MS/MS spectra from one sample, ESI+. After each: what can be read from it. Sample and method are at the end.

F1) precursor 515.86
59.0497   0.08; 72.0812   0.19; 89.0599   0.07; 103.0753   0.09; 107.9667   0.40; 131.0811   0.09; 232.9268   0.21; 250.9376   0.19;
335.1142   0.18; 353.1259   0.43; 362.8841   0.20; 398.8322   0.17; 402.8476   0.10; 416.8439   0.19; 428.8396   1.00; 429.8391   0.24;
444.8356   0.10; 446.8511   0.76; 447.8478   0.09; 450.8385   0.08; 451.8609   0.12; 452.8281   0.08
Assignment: Likely inorganic or metal-containing ion. Confidence 0.80. It comes off at 601 s.

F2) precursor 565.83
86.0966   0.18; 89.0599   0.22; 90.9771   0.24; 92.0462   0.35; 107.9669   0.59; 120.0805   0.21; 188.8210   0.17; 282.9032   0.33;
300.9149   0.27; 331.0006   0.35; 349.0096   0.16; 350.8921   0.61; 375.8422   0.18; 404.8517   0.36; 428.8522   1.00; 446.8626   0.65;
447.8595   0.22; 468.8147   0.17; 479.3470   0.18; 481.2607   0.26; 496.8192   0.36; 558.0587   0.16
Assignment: Likely inorganic or metal-containing ion. Confidence 0.65. It comes off at 569 s.

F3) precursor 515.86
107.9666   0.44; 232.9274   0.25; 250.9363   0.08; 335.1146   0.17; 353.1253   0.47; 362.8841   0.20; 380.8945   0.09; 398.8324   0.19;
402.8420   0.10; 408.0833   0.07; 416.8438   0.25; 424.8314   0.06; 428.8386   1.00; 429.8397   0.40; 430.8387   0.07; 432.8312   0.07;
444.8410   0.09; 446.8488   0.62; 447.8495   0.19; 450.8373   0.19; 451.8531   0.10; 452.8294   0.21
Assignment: Likely inorganic or metal-containing ion. Confidence 0.80. It comes off at 592 s.

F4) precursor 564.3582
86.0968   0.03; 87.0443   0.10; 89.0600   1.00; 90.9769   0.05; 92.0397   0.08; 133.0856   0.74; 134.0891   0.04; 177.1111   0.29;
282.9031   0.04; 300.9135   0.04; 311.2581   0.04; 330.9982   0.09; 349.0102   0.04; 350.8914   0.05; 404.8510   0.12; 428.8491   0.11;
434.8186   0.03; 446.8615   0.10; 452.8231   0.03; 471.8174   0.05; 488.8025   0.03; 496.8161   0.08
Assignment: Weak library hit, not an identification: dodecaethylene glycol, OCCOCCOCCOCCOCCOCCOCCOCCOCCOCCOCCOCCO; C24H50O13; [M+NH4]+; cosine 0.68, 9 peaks. No formula scored well. Low-mass fragments fit 89.0600 C4H9O2+, 87.0443 C4H7O2+. Often a marker: 89.0600 (polyethylene glycol unit); isomers are possible. It comes off at 582 s.

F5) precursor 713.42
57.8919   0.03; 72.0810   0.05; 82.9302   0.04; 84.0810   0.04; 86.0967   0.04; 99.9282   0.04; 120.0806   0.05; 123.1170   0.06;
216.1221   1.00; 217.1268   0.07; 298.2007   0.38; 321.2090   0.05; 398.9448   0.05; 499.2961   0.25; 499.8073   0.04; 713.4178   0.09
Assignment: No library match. No formula scored well. Low-mass fragments fit 123.1170 C9H15+, 120.0806 C8H10N+. It comes off at 564 s.

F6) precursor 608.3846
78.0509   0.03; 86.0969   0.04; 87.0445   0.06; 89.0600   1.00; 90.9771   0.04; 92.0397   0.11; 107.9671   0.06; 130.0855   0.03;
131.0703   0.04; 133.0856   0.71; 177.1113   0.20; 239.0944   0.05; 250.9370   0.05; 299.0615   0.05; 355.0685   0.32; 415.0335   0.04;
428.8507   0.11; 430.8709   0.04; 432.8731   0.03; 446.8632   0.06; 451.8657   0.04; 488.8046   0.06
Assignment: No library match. No formula scored well. Low-mass fragments fit 89.0600 C4H9O2+, 87.0445 C4H7O2+. Often a marker: 89.0600 (polyethylene glycol unit); isomers are possible. It comes off at 588 s.

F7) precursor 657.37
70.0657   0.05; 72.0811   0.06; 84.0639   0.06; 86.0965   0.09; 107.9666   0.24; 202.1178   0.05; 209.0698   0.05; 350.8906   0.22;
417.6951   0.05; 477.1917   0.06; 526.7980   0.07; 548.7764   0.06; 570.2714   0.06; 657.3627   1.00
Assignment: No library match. No formula scored well. Low-mass fragments fit 86.0965 C5H12N+, 72.0811 C4H10N+, 70.0657 C4H8N+. Often a marker: 86.0965 (leucine or isoleucine immonium), 70.0657 (proline immonium); isomers are possible. It comes off at 615 s.

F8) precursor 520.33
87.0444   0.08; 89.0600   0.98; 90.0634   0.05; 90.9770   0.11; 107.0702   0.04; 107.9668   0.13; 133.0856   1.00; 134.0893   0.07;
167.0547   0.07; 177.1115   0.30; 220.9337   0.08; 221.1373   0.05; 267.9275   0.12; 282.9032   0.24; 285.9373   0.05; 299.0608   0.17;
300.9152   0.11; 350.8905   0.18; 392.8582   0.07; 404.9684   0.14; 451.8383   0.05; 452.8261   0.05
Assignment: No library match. No formula scored well. Low-mass fragments fit 89.0600 C4H9O2+, 87.0444 C4H7O2+. Often a marker: 89.0600 (polyethylene glycol unit); isomers are possible. It comes off at 568 s.

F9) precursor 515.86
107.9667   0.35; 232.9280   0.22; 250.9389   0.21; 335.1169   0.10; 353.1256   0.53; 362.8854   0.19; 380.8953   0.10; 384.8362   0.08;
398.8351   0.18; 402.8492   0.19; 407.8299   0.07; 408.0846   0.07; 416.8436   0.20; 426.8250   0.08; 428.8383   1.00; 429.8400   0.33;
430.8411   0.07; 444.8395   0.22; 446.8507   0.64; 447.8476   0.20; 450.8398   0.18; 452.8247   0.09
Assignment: Likely inorganic or metal-containing ion. Confidence 0.80. It comes off at 583 s.

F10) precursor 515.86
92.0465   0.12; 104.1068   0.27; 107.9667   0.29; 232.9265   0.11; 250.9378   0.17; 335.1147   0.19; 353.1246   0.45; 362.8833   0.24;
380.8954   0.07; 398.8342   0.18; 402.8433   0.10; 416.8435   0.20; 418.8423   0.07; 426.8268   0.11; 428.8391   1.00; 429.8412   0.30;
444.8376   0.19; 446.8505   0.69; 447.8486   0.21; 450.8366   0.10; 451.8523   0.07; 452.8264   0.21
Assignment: Likely inorganic or metal-containing ion. Confidence 0.80. It comes off at 574 s.

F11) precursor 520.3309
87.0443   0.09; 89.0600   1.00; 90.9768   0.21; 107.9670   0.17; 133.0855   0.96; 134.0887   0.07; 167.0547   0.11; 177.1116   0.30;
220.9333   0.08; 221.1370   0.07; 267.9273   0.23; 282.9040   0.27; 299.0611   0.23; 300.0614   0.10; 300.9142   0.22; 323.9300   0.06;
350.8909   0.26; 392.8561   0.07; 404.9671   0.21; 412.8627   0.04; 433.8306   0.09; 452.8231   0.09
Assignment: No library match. No formula scored well. Low-mass fragments fit 89.0600 C4H9O2+, 87.0443 C4H7O2+. Often a marker: 89.0600 (polyethylene glycol unit); isomers are possible. It comes off at 575 s.

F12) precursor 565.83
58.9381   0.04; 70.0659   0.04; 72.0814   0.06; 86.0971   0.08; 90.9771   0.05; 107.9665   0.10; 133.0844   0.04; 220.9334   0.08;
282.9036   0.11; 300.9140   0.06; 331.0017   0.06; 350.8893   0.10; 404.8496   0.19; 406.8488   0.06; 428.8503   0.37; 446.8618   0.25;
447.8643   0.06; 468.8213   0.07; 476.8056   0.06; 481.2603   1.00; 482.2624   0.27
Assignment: Likely inorganic or metal-containing ion. Confidence 0.80. It comes off at 563 s.

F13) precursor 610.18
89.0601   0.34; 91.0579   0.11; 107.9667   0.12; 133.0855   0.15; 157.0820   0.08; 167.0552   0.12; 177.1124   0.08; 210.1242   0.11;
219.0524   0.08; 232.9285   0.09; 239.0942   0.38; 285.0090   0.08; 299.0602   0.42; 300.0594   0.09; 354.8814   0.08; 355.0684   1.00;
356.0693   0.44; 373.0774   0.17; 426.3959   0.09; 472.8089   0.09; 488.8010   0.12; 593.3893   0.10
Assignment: Likely siloxane background ion. Confidence 0.95. It comes off at 602 s.

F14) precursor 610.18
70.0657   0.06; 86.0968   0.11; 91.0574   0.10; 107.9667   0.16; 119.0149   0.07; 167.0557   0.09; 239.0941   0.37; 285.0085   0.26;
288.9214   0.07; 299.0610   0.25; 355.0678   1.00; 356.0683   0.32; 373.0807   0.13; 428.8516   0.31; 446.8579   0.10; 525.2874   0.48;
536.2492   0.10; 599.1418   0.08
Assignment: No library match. No formula scored well. Low-mass fragments fit 86.0968 C5H12N+, 70.0657 C4H8N+. It comes off at 568 s.

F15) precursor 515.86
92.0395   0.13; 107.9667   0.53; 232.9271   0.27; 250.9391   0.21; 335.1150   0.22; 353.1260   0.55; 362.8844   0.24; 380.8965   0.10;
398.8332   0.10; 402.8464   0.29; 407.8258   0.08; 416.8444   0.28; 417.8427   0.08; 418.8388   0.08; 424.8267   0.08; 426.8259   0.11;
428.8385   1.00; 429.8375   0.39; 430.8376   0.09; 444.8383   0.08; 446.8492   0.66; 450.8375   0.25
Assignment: Likely inorganic or metal-containing ion. Confidence 0.80. It comes off at 566 s.

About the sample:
Organism or sample type: Nostoc punctiforme
Instrument: Q Exactive
Preparation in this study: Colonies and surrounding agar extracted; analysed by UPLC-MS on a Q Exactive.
This injection: extract: colony and surrounding agar; genotype: wild type; strain: ATCC 29133 (PCC 73102)
Data set: Nostoc punctiforme ATCC 29133
Accession: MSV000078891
